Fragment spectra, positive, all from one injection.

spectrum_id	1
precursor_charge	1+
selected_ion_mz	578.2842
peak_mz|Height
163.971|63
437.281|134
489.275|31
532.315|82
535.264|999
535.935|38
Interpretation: Ion formula probably C28H46NNaO8P+. Observed at 1001 s.
Annotated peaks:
- 163.971 = CH4NNaO5P+
- 437.281 = C25H42O4P+ (C3H4NNaO4 lost)
- 535.264 = C26H43NNaO7P+•

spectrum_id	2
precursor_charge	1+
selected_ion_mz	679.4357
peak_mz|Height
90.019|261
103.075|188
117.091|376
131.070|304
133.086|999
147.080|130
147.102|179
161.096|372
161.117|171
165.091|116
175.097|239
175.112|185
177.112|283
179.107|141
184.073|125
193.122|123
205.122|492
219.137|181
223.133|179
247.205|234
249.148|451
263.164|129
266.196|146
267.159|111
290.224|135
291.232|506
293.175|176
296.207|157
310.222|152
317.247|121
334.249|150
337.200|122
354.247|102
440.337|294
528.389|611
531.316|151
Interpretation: Ion formula probably C33H63N2O12+. Confidence 0.56. Observed at 1001 s.
Annotated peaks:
- 90.019 = C2H4NO3+
- 103.075 = C5H11O2+
- 117.091 = C6H13O2+
- 131.070 = C6H11O3+
- 133.086 = C6H13O3+
- 147.080 = C10H11O+
- 147.102 = C7H15O3+
- 161.096 = C11H13O+
- 161.117 = C8H17O3+
- 165.091 = C10H13O2+
- 175.097 = C8H15O4+
- 175.112 = C12H15O+
- 177.112 = C8H17O4+
- 179.107 = C11H15O2+
- 184.073 = C9H12O4+•
- 193.122 = C12H17O2+
- 205.122 = C13H17O2+
- 219.137 = C14H19O2+
- 223.133 = C13H19O3+
- 247.205 = C17H27O+
- 249.148 = C15H21O3+
- 263.164 = C16H23O3+
- 266.196 = C12H28NO5+
- 267.159 = C15H23O4+
- 290.224 = C19H30O2+•
- 291.232 = C19H31O2+
- 293.175 = C17H25O4+
- 296.207 = C13H30NO6+
- 310.222 = C14H32NO6+
- 317.247 = C21H33O2+
- 334.249 = C21H34O3+•
- 337.200 = C19H29O5+
- 354.247 = C16H36NO7+
- 440.337 = C25H46NO5+
- 528.389 = C29H54NO7+ (C4H9NO5 lost)
- 531.316 = C27H47O10+ (C6H16N2O2 lost)

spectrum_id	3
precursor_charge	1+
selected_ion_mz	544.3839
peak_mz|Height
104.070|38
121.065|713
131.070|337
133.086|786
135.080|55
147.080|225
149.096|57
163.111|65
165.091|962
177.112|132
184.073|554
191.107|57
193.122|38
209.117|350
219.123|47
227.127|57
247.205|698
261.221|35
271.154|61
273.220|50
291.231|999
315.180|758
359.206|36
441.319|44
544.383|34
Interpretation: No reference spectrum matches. Tentative formulas, best first: C29H54NO8+ 0.75. Under C29H54NO8+: fragments: 441.319 C25H45O6+, 315.180 C16H27O6+, 291.231 C19H31O2+, 273.220 C19H29O+, 271.154 C14H23O5+, 247.205 C17H27O+, 227.127 C12H19O4+, 219.123 C10H19O5+, 209.117 C12H17O3+, 191.107 C12H15O2+, 165.091 C10H13O2+, 163.111 C11H15O+, 149.096 C10H13O+, 147.080 C10H11O+, 135.080 C9H11O+, 131.070 C6H11O3+, 121.065 C8H9O+. Observed at 1007 s.

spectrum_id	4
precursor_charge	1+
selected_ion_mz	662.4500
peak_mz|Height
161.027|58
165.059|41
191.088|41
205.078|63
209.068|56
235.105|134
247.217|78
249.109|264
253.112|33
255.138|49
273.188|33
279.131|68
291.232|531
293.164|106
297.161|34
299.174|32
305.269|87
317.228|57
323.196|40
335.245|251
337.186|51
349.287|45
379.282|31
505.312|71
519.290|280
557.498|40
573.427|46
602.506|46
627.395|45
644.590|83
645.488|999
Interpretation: Ion formula C34H64NO11+; adduct and structure open. A better scan would help confirm this. Much of the strong signal is not assigned to this ion. Observed at 1010 s.

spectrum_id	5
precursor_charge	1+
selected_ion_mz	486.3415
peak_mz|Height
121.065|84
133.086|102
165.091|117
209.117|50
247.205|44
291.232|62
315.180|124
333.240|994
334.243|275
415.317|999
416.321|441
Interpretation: Ion C26H48NO7+, likely [M+NH4]+ of C26H44O7; structure open. Much of the strong signal is not assigned to this ion. Observed at 1013 s.

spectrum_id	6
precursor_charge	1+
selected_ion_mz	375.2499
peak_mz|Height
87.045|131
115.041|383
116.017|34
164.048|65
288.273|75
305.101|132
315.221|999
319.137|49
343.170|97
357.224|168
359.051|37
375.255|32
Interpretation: Ion formula probably C21H36NaO4+. Another ion of the same compound would help confirm this. Much of the strong signal is not assigned to this ion. Observed at 1015 s.

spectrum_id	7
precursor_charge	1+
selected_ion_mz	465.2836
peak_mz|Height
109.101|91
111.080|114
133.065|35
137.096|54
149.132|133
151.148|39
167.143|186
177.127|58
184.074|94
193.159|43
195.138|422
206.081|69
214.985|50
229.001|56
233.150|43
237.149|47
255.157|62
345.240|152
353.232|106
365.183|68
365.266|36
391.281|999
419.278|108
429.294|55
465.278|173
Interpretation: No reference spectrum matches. Formula: undetermined. Neutral losses: CH2O2 to 419.278. Fragments with one fitting formula: 149.132 C11H17+, 137.096 C9H13O+, 109.101 C8H13+. Observed at 1025 s.

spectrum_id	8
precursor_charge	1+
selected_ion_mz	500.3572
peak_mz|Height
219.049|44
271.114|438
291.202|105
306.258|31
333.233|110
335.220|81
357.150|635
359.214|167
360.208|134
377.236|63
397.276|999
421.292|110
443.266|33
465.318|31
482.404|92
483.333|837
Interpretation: Ion formula C27H50NO7+; adduct and structure open. A better scan would help confirm this. Observed at 1032 s.

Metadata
Species: Homo sapiens
Acquired on: LTQ Orbitrap Velos
Preparation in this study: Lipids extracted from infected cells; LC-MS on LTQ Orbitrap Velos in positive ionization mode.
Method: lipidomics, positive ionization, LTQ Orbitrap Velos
Dose: MOI 5
Treatment: icSARS-CoV infection
Material: cells
Time: 36 h post-infection
Strain: 2B4
Project: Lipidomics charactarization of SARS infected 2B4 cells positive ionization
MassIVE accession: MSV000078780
